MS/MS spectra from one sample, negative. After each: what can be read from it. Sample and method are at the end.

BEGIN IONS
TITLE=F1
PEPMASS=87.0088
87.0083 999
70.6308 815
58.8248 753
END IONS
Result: Tentative composition C3H3O3-. This scan alone may not settle the call. Much of the strong signal is not assigned to this ion. Eluted at 7.1 min. Energy setting: 57.

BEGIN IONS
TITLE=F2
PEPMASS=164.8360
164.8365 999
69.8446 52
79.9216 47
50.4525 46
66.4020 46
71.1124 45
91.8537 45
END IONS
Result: Reads as inorganic or metal-containing ion. This scan alone may not settle the call. (p = 0.78). Eluted at 7.1 min. Energy setting: 57.

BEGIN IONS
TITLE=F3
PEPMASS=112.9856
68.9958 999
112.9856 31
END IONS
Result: Neutral losses: CO2 to 68.9958. C2F3O2-; most likely C2HF3O2 as [M-H]-. No structure assigned. Class: Carboxylic acids and derivatives. This scan alone may not settle the call. (p = 0.91). Eluted at 7.1 min. Energy setting: 57.
Ranked candidates for C2HF3O2 [M-H]-: Trifluoroacetic acid, O=C(O)C(F)(F)F, p=0.49; 2,2-difluoro-2-hydroxyacetyl fluoride, O=C(F)C(O)(F)F, p=0.09; difluoromethyl carbonofluoridate, O=C(F)OC(F)F, p=0.03; other, p=0.39

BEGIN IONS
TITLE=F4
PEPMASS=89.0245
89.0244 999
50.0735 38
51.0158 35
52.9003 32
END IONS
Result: Tentative composition C3H5O3-. Eluted at 7.1 min. Energy setting: 57.

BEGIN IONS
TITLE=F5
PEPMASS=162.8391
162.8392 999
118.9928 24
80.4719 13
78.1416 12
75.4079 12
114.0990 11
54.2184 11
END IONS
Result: Reads as inorganic or metal-containing ion. This scan alone may not settle the call. (p = 0.78). Eluted at 7.1 min. Energy setting: 57.

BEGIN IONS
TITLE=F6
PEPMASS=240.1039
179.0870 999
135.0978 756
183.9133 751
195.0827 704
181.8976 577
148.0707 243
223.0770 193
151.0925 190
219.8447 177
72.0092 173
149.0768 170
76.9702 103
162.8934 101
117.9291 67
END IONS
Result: Neutral losses: NH3 to 223.0770, CH3NO to 195.0827. No confident formula. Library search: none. Eluted at 7.1 min. Energy setting: 57.

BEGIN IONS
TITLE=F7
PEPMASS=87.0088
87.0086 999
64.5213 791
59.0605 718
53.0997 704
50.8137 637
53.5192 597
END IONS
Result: Tentative composition C3H3O3-. This scan alone may not settle the call. Much of the strong signal is not assigned to this ion. Eluted at 7.1 min. Energy setting: 57.

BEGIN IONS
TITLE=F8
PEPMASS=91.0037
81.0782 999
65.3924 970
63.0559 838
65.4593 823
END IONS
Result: Tentative composition C2H3O4-. This scan alone may not settle the call. Much of the strong signal is not assigned to this ion. Eluted at 7.2 min. Energy setting: 57.

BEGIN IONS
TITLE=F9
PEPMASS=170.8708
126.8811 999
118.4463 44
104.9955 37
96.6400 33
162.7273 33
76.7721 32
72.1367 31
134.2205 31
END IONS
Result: Reads as inorganic or metal-containing ion. This scan alone may not settle the call. (p = 0.78) The spectrum may be mixed. Eluted at 7.2 min. Energy setting: 57.

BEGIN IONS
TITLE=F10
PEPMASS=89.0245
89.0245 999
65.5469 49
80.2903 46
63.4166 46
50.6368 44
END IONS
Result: Tentative composition C3H5O3-. This scan alone may not settle the call. Eluted at 7.2 min. Energy setting: 57.

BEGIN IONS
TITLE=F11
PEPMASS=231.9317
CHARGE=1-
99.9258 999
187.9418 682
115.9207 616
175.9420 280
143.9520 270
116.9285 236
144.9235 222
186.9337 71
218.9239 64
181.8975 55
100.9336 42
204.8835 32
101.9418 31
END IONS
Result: Reads as inorganic or metal-containing ion. (p = 0.80). Eluted at 7.2 min. Energy setting: 57.

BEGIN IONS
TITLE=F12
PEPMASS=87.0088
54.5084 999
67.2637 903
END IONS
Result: Tentative composition C3H3O3-. This scan alone may not settle the call. Much of the strong signal is not assigned to this ion. Eluted at 7.2 min. Energy setting: 57.

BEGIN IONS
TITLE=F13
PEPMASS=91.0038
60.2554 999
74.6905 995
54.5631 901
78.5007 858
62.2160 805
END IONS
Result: Tentative composition C2H3O4-. This scan alone may not settle the call. Much of the strong signal is not assigned to this ion. Eluted at 7.2 min. Energy setting: 57.

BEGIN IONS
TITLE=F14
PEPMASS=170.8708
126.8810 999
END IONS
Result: Reads as inorganic or metal-containing ion. This scan alone may not settle the call. (p = 0.78) The spectrum may be mixed. Eluted at 7.2 min. Energy setting: 57.

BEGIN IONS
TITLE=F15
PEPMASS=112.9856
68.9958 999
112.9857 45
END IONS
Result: Neutral losses: CO2 to 68.9958. C2F3O2-; most likely C2HF3O2 as [M-H]-. No structure assigned. Class: Carboxylic acids and derivatives. This scan alone may not settle the call. (p = 0.91). Eluted at 7.2 min. Energy setting: 57.
Ranked candidates for C2HF3O2 [M-H]-: Trifluoroacetic acid, O=C(O)C(F)(F)F, p=0.49; 2,2-difluoro-2-hydroxyacetyl fluoride, O=C(F)C(O)(F)F, p=0.08; 3,3,4-trifluorodioxetane, FC1OOC1(F)F, p=0.04; other, p=0.39

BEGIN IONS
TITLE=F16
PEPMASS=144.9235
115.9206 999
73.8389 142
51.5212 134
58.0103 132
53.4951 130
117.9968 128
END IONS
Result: Reads as inorganic or metal-containing ion. This scan alone may not settle the call. (p = 0.78). Eluted at 7.3 min. Energy setting: 57.

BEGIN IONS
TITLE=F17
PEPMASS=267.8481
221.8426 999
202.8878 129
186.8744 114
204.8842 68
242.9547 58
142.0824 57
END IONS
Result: Reads as inorganic or metal-containing ion. (p = 0.80). Eluted at 7.3 min. Energy setting: 57.

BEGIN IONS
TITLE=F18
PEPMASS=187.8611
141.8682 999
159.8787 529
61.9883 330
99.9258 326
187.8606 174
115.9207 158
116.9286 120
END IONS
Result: Reads as inorganic or metal-containing ion. (p = 0.80). Eluted at 7.3 min. Energy setting: 57.

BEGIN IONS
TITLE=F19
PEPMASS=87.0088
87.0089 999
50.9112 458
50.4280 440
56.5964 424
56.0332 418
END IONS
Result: Tentative composition C3H3O3-. This scan alone may not settle the call. Much of the strong signal is not assigned to this ion. Eluted at 7.3 min. Energy setting: 57.

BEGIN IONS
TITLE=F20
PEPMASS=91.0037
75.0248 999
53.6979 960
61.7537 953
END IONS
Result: Tentative composition C2H3O4-. This scan alone may not settle the call. Much of the strong signal is not assigned to this ion. Eluted at 7.3 min. Energy setting: 57.

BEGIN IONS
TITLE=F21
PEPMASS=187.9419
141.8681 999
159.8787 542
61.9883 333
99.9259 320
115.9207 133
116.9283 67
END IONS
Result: Reads as inorganic or metal-containing ion. (p = 0.80) The spectrum may be mixed. Eluted at 7.3 min. Energy setting: 57.

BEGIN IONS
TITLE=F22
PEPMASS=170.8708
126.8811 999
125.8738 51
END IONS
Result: Reads as inorganic or metal-containing ion. This scan alone may not settle the call. (p = 0.78) The spectrum may be mixed. Eluted at 7.3 min. Energy setting: 57.

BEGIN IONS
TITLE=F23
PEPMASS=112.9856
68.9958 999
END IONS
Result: Neutral losses: CO2 to 68.9958. C2F3O2-; most likely C2HF3O2 as [M-H]-. No structure assigned. Class: Carboxylic acids and derivatives. This scan alone may not settle the call. (p = 0.91). Eluted at 7.3 min. Energy setting: 57.
Ranked candidates for C2HF3O2 [M-H]-: Trifluoroacetic acid, O=C(O)C(F)(F)F, p=0.49; 2,2-difluoro-2-hydroxyacetyl fluoride, O=C(F)C(O)(F)F, p=0.08; 3,3,4-trifluorodioxetane, FC1OOC1(F)F, p=0.04; other, p=0.39

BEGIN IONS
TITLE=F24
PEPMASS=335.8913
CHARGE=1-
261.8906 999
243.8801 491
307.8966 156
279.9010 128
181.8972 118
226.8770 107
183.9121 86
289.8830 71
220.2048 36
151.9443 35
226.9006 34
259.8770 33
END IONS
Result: Reads as inorganic or metal-containing ion. (p = 0.80). Eluted at 7.3 min. Energy setting: 57.

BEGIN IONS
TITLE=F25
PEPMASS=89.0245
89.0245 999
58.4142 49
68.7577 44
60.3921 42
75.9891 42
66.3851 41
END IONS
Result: Composition C3H5O3-; not identified further. This scan alone may not settle the call. Eluted at 7.3 min. Energy setting: 57.

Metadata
MS platform: Thermo Q Exactive HF hybrid Orbitrap
Sample metadata: run type: blank
Dataset: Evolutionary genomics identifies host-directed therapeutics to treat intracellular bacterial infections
